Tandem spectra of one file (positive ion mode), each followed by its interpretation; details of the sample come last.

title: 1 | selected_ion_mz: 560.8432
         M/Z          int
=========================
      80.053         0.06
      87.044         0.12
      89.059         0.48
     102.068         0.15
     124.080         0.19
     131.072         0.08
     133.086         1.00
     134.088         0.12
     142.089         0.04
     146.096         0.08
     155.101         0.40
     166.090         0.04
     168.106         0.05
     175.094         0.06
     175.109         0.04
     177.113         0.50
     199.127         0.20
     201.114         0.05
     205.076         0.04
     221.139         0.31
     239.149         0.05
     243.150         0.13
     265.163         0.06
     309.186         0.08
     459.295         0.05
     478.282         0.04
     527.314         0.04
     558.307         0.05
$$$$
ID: Fragments with one fitting formula: 146.096 C10H12N+, 133.086 C6H13O3+, 89.059 C4H9O2+, 87.044 C4H7O2+. Possible markers: 133.086 (polyethylene glycol unit), 89.059 (polyethylene glycol unit). No confident formula. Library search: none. RT 3.7 min.

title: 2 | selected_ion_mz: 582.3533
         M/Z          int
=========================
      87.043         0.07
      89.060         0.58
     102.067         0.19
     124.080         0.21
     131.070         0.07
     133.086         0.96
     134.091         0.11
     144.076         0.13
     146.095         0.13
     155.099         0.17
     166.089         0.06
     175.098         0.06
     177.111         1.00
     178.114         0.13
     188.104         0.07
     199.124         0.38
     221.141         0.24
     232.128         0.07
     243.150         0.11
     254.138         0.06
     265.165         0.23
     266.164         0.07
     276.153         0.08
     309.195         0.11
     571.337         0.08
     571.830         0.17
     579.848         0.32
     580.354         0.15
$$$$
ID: Fragments with one fitting formula: 144.076 C5H10N3O2+, 89.060 C4H9O2+, 87.043 C4H7O2+. Possible markers: 89.060 (polyethylene glycol unit). No confident formula. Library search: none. RT 3.7 min.

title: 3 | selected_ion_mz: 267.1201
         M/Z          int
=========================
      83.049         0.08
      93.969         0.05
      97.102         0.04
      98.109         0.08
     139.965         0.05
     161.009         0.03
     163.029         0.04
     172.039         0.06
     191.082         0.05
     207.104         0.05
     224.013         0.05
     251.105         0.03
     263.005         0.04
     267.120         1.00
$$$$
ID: Ion formula probably C12H20NaO5+. A better scan would help confirm this. RT 3.7 min.

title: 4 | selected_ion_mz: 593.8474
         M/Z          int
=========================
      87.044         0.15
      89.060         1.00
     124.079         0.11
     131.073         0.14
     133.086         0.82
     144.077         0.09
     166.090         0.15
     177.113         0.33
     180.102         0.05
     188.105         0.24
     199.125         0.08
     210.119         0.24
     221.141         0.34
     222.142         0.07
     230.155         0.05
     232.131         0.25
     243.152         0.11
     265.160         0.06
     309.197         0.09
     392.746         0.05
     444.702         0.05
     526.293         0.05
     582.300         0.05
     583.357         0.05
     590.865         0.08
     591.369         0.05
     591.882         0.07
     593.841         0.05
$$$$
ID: Fragments with one fitting formula: 133.086 C6H13O3+, 89.060 C4H9O2+, 87.044 C4H7O2+. Possible markers: 133.086 (polyethylene glycol unit), 89.060 (polyethylene glycol unit). No confident formula. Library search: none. RT 3.8 min.

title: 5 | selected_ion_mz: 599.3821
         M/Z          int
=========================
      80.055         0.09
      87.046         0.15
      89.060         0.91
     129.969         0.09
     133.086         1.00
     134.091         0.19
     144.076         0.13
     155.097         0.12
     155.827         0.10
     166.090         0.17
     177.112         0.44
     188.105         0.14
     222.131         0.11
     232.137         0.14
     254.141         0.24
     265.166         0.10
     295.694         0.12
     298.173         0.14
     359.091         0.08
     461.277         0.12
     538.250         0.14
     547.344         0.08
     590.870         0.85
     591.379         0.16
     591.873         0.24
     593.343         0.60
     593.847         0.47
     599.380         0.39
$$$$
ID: Fragments with one fitting formula: 144.076 C5H10N3O2+, 133.086 C6H13O3+, 89.060 C4H9O2+. Possible markers: 133.086 (polyethylene glycol unit), 89.060 (polyethylene glycol unit). No confident formula. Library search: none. RT 3.8 min.

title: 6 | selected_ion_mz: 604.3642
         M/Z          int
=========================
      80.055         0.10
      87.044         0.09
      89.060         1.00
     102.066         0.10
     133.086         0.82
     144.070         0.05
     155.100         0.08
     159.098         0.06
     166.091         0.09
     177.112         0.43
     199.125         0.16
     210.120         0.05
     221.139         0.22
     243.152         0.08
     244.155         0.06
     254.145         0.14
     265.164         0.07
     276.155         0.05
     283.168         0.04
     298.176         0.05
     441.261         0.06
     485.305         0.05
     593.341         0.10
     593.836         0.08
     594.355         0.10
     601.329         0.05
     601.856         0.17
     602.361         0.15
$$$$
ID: Fragments with one fitting formula: 133.086 C6H13O3+, 89.060 C4H9O2+, 87.044 C4H7O2+. Possible markers: 133.086 (polyethylene glycol unit), 89.060 (polyethylene glycol unit). No confident formula. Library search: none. RT 3.8 min.

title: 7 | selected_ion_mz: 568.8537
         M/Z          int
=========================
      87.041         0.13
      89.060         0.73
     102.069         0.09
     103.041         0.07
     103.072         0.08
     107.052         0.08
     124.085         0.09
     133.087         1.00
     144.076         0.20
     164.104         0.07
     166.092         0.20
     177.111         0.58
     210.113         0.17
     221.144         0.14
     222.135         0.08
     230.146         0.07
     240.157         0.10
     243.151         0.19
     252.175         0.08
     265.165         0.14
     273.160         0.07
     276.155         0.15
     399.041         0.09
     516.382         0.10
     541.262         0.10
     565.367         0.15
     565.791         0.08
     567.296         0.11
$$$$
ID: Fragments with one fitting formula: 144.076 C5H10N3O2+, 89.060 C4H9O2+. Possible markers: 89.060 (polyethylene glycol unit). No confident formula. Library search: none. RT 3.7 min.

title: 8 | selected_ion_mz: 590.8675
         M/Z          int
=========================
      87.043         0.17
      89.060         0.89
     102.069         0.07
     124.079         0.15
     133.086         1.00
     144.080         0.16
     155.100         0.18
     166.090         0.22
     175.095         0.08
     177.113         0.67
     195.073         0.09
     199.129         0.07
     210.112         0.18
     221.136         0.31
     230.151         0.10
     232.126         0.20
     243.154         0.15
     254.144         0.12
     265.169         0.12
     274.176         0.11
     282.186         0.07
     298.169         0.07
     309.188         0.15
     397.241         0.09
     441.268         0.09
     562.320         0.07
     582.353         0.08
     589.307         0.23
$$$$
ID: Fragments with one fitting formula: 144.080 C10H10N+, 133.086 C6H13O3+, 89.060 C4H9O2+, 87.043 C4H7O2+. Possible markers: 133.086 (polyethylene glycol unit), 89.060 (polyethylene glycol unit). No confident formula. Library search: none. RT 3.7 min.

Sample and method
Source: Homo sapiens
Mass spectrometer: maXis
Study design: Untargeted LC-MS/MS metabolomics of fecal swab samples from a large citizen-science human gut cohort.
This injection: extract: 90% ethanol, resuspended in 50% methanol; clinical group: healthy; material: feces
Dataset: AmericanGut3K dataset
Tags: Fecal
